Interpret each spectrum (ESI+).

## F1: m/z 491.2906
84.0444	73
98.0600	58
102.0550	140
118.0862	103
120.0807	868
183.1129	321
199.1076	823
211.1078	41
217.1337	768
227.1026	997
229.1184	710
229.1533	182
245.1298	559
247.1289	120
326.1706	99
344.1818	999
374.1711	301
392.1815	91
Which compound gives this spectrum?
Fragments with one fitting formula: 120.0807 C8H10N+, 118.0862 C5H12NO2+, 102.0550 C4H8NO2+, 98.0600 C5H8NO+, 84.0444 C4H6NO+. No confident formula. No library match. tR 2.4 min.

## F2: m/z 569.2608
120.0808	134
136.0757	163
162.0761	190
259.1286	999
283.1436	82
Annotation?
Fragments with one fitting formula: 162.0761 C6H12NO4+, 136.0757 C8H10NO+, 120.0808 C8H10N+. Ranked ion formulas (unconfirmed): C29H37N4O8+ (score 0.13, explains 100%). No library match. tR 2.4 min.

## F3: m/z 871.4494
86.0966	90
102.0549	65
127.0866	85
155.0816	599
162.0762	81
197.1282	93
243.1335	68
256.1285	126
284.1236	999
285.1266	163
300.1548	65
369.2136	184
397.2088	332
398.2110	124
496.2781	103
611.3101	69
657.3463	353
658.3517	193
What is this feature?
Fragments with one fitting formula: 162.0762 C6H12NO4+, 155.0816 C7H11N2O2+, 127.0866 C6H11N2O+, 102.0549 C4H8NO2+, 86.0966 C5H12N+. No confident formula. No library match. tR 2.5 min.

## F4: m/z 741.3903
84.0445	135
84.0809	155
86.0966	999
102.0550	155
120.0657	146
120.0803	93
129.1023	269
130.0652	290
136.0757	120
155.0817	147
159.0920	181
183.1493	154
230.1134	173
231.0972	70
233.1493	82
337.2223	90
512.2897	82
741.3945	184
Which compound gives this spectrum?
Fragments with one fitting formula: 159.0920 C10H11N2+, 155.0817 C7H11N2O2+, 136.0757 C8H10NO+, 130.0652 C9H8N+, 129.1023 C6H13N2O+, 120.0657 C4H10NO3+, 102.0550 C4H8NO2+, 86.0966 C5H12N+, 84.0809 C5H10N+, 84.0445 C4H6NO+. No confident formula. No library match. tR 2.6 min.

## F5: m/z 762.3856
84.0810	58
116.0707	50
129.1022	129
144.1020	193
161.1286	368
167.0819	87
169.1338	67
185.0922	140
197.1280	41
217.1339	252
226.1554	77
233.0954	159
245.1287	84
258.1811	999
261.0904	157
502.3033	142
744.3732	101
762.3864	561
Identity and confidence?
Fragments with one fitting formula: 169.1338 C9H17N2O+, 167.0819 C8H11N2O2+, 161.1286 C7H17N2O2+, 144.1020 C7H14NO2+, 129.1022 C6H13N2O+, 116.0707 C5H10NO2+, 84.0810 C5H10N+. No confident formula. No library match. tR 2.4 min.

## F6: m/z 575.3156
120.0808	21	C8H10N+
138.0525	25	C5H9NNaO2+
141.1022	23	C7H13N2O+
169.0972	22	C8H13N2O2+
222.1214	43	C9H17N3NaO2+
235.1055	56	C10H16N2NaO3+
259.1286	81
260.1320	50
268.1266	39	C10H19N3NaO4+
348.1523	18
348.1901	49	C16H27N3NaO4+
365.1797	135	C15H26N4NaO5+
445.2059	61	C20H30N4NaO6+
462.2325	403	C20H33N5NaO6+
558.2903	50	C26H41N5NaO7+ (NH3 lost)
575.3168	999	precursor
Annotation?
Tentatively CCC(C)C(NC(=O)C(N)CC(N)=O)C(=O)N1CCCC1C(=O)N1CCCC1C(=O)NC(CC(C)C)C(=O)O or a related isomer (C26H44N6O7, [M+Na]+). Likely class: Polypeptides. tR 2.5 min.
Chance of each structure for C26H44N6O7 [M+Na]+: CCC(C)C(NC(=O)C(N)CC(N)=O)C(=O)N1CCCC1C(=O)N1CCCC1C(=O)NC(CC(C)C)C(=O)O (0.43); CCC(C)C(NC(=O)C1CCCN1C(=O)C1CCCN1C(=O)C(NC(=O)C(N)CC(N)=O)C(C)CC)C(=O)O (in silico) (0.03); other (0.54)

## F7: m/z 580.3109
138.0526	61	C5H9NNaO2+
235.1053	39	C10H16N2NaO3+
239.1366	54	C10H20N2NaO3+
336.1892	185	C15H27N3NaO4+
382.1733	25
387.2372	19	C19H32N4NaO3+
433.2423	456	C20H34N4NaO5+
580.3110	999	precursor
What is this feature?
Likely CC(C)C(N)C(=O)NC(C(=O)N1CCCC1C(=O)N1CCCC1C(=O)NC(Cc1ccccc1)C(=O)O)C(C)C or a close isomer (C29H43N5O6, [M+Na]+). Likely class: Polypeptides. tR 2.6 min.
Chance of each structure for C29H43N5O6 [M+Na]+: CC(C)C(N)C(=O)NC(C(=O)N1CCCC1C(=O)N1CCCC1C(=O)NC(Cc1ccccc1)C(=O)O)C(C)C (0.78); other (0.22)

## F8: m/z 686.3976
86.0965	20	C5H12N+
112.0869	110	C5H10N3+
120.0807	20	C8H10N+
127.0868	27	C6H11N2O+
154.0975	31	C7H12N3O+
155.0816	69	C7H11N2O2+
157.1084	52	C6H13N4O+
169.1085	194	C7H13N4O+
197.1033	116	C8H13N4O2+
214.1294	19	C8H16N5O2+
217.1341	38	C13H17N2O+
229.1547	128	C11H21N2O3+
413.2298	47
430.2550	25
556.2867	44	C27H38N7O6+
573.3141	86	C27H41N8O6+
669.3707	80	C33H49N8O7+ (NH3 lost)
686.3982	999	precursor
Annotation?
Tentatively CCC(C)C(NC(=O)C1CCCN1C(=O)C(Cc1ccccc1)NC(=O)C1CCCN1C(=O)CNC(=O)C(N)CCCNC(=N)N)C(=O)O or a related isomer (C33H51N9O7, [M+H]+). Likely class: Polypeptides. tR 2.6 min.
Chance of each structure for C33H51N9O7 [M+H]+: CCC(C)C(NC(=O)C1CCCN1C(=O)C(Cc1ccccc1)NC(=O)C1CCCN1C(=O)CNC(=O)C(N)CCCNC(=N)N)C(=O)O (0.68); other (0.32)

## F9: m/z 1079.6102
86.0965	855	C5H12N+
98.0601	228	C5H8NO+
126.0550	270	C6H8NO2+
126.0913	224	C7H12NO+
183.1493	378	C10H19N2O+
195.1126	316	C10H15N2O2+
200.1393	632	C9H18N3O2+
211.1440	306	C11H19N2O2+
215.1391	487	C10H19N2O3+
228.1342	202	C10H18N3O3+
230.1134	190	C9H16N3O4+
294.1799	192	C13H22N6O2+•
308.1963	608	C16H26N3O3+
391.2349	314
409.2456	368
638.3522	280
852.4828	999
865.4791	210
What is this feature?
Tentatively CCC(C)C(NC(=O)C(N)CC(N)=O)C(=O)N1CCCC1C(=O)N1CCCC1C(=O)NC(CC(C)C)C(=O)NC(C(=O)NC(CCC(N)=O)C(=O)NC(C(=O)N1CCCC1C(=O)NC(C(=O)O)C(C)C)C(C)O)C(C)O or a related isomer (C49H82N12O15, [M+H]+). tR 2.6 min.
Chance of each structure for C49H82N12O15 [M+H]+: CCC(C)C(NC(=O)C(N)CC(N)=O)C(=O)N1CCCC1C(=O)N1CCCC1C(=O)NC(CC(C)C)C(=O)NC(C(=O)NC(CCC(N)=O)C(=O)NC(C(=O)N1CCCC1C(=O)NC(C(=O)O)C(C)C)C(C)O)C(C)O (0.29); other (0.71)

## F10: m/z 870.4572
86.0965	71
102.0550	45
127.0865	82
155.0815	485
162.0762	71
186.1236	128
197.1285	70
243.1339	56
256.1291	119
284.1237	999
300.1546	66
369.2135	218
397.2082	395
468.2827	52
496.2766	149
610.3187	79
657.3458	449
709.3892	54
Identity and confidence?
Fragments with one fitting formula: 162.0762 C6H12NO4+, 155.0815 C7H11N2O2+, 127.0865 C6H11N2O+, 86.0965 C5H12N+. No confident formula. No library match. tR 2.4 min.

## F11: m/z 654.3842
86.0965	234	C5H12N+
98.0601	72	C5H8NO+
120.0808	48	C8H10N+
126.0550	93	C6H8NO2+
183.1492	228	C10H19N2O+
195.1129	74	C10H15N2O2+
200.1394	137	C9H18N3O2+
211.1442	177	C11H19N2O2+
216.0983	106	C8H14N3O4+
228.1345	48	C10H18N3O3+
229.1548	355	C11H21N2O3+
308.1957	104	C14H24N6O2+•
312.1909	42
325.1868	41
326.2072	635	C16H28N3O4+
330.2022	117	C15H28N3O5+
427.2552	999	C20H35N4O6+
Identity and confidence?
Tentatively CCC(C)C(NC(=O)C(N)CC(N)=O)C(=O)N1CCCC1C(=O)N1CCCC1C(=O)NC(CC(C)C)C(=O)NC(C(=O)O)C(C)O or a related isomer (C30H51N7O9, [M+H]+). Likely class: Polypeptides. tR 2.5 min.
Chance of each structure for C30H51N7O9 [M+H]+: CCC(C)C(NC(=O)C(N)CC(N)=O)C(=O)N1CCCC1C(=O)N1CCCC1C(=O)NC(CC(C)C)C(=O)NC(C(=O)O)C(C)O (0.17); CC(C)CC(NC(=O)C1CCCN1C(=O)C1CCCN1C(=O)C(CC(C)C)NC(=O)C(N)CC(N)=O)C(=O)NC(C(=O)O)C(C)O (0.06); other (0.77)

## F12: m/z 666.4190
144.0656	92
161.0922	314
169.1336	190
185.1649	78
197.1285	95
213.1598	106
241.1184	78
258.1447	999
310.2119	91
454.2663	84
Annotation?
Fragments with one fitting formula: 169.1336 C9H17N2O+, 161.0922 C6H13N2O3+, 144.0656 C6H10NO3+. No confident formula. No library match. tR 2.5 min.

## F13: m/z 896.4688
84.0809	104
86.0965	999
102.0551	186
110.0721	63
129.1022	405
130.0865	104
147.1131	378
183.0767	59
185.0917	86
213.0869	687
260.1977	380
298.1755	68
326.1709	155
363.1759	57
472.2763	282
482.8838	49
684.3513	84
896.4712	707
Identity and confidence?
Fragments with one fitting formula: 147.1131 C6H15N2O2+, 130.0865 C6H12NO2+, 129.1022 C6H13N2O+, 102.0551 C4H8NO2+, 86.0965 C5H12N+, 84.0809 C5H10N+. No confident formula. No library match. tR 2.4 min.

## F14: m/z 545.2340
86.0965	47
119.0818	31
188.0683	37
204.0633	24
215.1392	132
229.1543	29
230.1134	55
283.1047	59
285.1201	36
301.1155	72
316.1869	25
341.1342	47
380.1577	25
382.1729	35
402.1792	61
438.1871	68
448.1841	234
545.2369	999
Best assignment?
Fragments with one fitting formula: 119.0818 C4H11N2O2+, 86.0965 C5H12N+. No confident formula. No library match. tR 2.6 min.

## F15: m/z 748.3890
86.0965	60	C5H12N+
136.0757	999	C8H10NO+
147.0437	66	C9H7O2+
169.1336	855	C9H17N2O+
181.0972	447	C9H13N2O2+
197.1285	628	C10H17N2O2+
209.0927	70	C10H13N2O3+
231.1703	228	C11H23N2O3+
258.1087	58	C10H16N3O5+
275.1021	147	C14H15N2O4+
280.1653	95	C14H22N3O3+
292.1288	372	C14H18N3O4+
328.2229	723	C16H30N3O4+
421.1720	236
439.2553	50
457.2658	135
617.2862	49
748.3866	93	precursor
Which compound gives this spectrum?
Tentatively CC(C)CC(NC(=O)C(NC(=O)C1CCCN1C(=O)C(CCC(=O)O)NC(=O)C(CCC(N)=O)NC(=O)C(N)Cc1ccc(O)cc1)C(C)C)C(=O)O or a related isomer (C35H53N7O11, [M+H]+). Likely class: Carboxylic acids and derivatives. tR 2.4 min.
Chance of each structure for C35H53N7O11 [M+H]+: CC(C)CC(NC(=O)C(NC(=O)C1CCCN1C(=O)C(CCC(=O)O)NC(=O)C(CCC(N)=O)NC(=O)C(N)Cc1ccc(O)cc1)C(C)C)C(=O)O (0.37); other (0.63)

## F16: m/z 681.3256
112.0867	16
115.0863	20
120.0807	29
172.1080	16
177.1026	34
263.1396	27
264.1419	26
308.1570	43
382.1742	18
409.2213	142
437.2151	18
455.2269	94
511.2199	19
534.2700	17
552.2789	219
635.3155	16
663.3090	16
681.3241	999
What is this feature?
Fragments with one fitting formula: 172.1080 C7H14N3O2+, 120.0807 C8H10N+, 115.0863 C5H11N2O+, 112.0867 C5H10N3+. No confident formula. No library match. tR 2.3 min.

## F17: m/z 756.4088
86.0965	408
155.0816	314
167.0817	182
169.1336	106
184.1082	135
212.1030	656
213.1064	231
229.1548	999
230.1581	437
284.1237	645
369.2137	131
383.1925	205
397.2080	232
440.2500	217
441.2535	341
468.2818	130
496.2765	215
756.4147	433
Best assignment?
Fragments with one fitting formula: 169.1336 C9H17N2O+, 167.0817 C8H11N2O2+, 155.0816 C7H11N2O2+, 86.0965 C5H12N+. No confident formula. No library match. tR 2.4 min.

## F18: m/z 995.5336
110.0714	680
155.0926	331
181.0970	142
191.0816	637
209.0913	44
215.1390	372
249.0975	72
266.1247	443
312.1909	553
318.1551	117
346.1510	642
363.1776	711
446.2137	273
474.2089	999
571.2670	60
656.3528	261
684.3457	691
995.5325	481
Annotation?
Fragments with one fitting formula: 155.0926 C6H11N4O+, 110.0714 C5H8N3+. No confident formula. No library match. tR 2.4 min.

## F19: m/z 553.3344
86.0965	68	C5H12N+
126.0549	48	C6H8NO2+
200.1392	161	C9H18N3O2+
228.1343	46	C10H18N3O3+
229.1546	624	C11H21N2O3+
326.2070	999	C16H28N3O4+
Which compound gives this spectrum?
Tentatively CCC(C)C(NC(=O)C(N)CC(N)=O)C(=O)N1CCCC1C(=O)N1CCCC1C(=O)NC(CC(C)C)C(=O)O or a related isomer (C26H44N6O7, [M+H]+). Likely class: Polypeptides. tR 2.4 min.
Chance of each structure for C26H44N6O7 [M+H]+: CCC(C)C(NC(=O)C(N)CC(N)=O)C(=O)N1CCCC1C(=O)N1CCCC1C(=O)NC(CC(C)C)C(=O)O (0.30); CCC(C)C(NC(=O)C1CCCN1C(=O)C1CCCN1C(=O)C(NC(=O)C(N)CC(N)=O)C(C)CC)C(=O)O (in silico) (0.10); other (0.60)

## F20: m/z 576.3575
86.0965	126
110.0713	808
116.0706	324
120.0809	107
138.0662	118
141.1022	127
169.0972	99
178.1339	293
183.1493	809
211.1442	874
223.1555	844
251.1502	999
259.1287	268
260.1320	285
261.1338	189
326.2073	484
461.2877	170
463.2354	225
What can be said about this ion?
Fragments with one fitting formula: 169.0972 C8H13N2O2+, 141.1022 C7H13N2O+, 138.0662 C6H8N3O+, 120.0809 C8H10N+, 116.0706 C5H10NO2+, 110.0713 C5H8N3+, 86.0965 C5H12N+. No confident formula. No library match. tR 2.4 min.

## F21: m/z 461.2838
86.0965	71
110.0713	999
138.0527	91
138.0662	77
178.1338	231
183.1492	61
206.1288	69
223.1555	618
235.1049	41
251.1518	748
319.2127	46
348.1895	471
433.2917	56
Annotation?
Fragments with one fitting formula: 138.0662 C6H8N3O+, 110.0713 C5H8N3+, 86.0965 C5H12N+. No confident formula. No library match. tR 2.4 min.

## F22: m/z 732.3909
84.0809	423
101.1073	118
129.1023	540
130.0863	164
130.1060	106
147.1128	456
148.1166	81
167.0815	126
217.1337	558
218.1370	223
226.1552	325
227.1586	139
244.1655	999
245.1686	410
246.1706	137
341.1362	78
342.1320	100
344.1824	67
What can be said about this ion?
Fragments with one fitting formula: 167.0815 C8H11N2O2+, 147.1128 C6H15N2O2+, 130.0863 C6H12NO2+, 129.1023 C6H13N2O+, 101.1073 C5H13N2+, 84.0809 C5H10N+. No confident formula. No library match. tR 2.5 min.

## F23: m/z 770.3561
86.0965	615	C5H12N+
102.0549	153	C4H8NO2+
133.0609	99	C4H9N2O3+
213.0872	131	C9H13N2O4+
230.1136	999	C9H16N3O4+
326.2072	43	C16H28N3O4+
329.0975	251	C13H17N2O8+
414.1858	64
442.1818	286	C19H28N3O9+
541.2513	45	C24H37N4O10+
Identity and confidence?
C33H52N7O14+; most likely C33H51N7O14 as [M+H]+. No structure assigned. Likely class: Carboxylic acids and derivatives. tR 2.5 min.

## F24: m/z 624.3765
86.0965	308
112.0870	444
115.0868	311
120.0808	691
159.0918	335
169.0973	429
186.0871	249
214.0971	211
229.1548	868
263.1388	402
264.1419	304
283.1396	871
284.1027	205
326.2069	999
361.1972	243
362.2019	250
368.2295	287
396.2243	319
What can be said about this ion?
Fragments with one fitting formula: 169.0973 C8H13N2O2+, 159.0918 C10H11N2+, 120.0808 C8H10N+, 115.0868 C5H11N2O+, 112.0870 C5H10N3+, 86.0965 C5H12N+. No confident formula. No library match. tR 2.5 min.

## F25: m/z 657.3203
86.0965	48	C5H12N+
115.0865	24	C5H11N2O+
155.0816	18	C7H11N2O2+
226.1180	40	C10H16N3O3+
229.1546	18	C11H21N2O3+
259.1287	22
274.1523	31	C13H21N3NaO2+
284.1243	20	C12H18N3O5+
336.1522	18
362.1699	22
459.2222	80	C21H32N4NaO6+
487.2604	25
510.2696	21
556.2748	225	C26H39N5NaO7+
595.3226	131	C29H44N6NaO6+ (CH2O3 lost)
613.2934	30
639.3106	38	C30H44N6NaO8+ (H2O lost)
657.3218	999	precursor
Identity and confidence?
C30H46N6NaO9+; most likely C30H46N6O9 as [M+Na]+. No structure assigned. tR 2.5 min.
Chance of each structure for C30H46N6O9 [M+Na]+: CCC(C)C(NC(=O)C1CCCN1C(=O)C1CCC(=O)N1)C(=O)N1CCCC1C(=O)N1CCCC1C(=O)NC(C(=O)O)C(C)O (in silico) (0.07); CC(C)CC(NC(=O)C1CCCN1C(=O)C1CCC(=O)N1)C(=O)N1CCCC1C(=O)N1CCCC1C(=O)NC(C(=O)O)C(C)O (in silico) (0.05); other (0.88)

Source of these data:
Organism: Bacillus subtilis
Acquired on: Q-Exactive
Genotype: wild type
Data set: SystemWide MS course MZmine-GNPS tutorial Test Data
MassIVE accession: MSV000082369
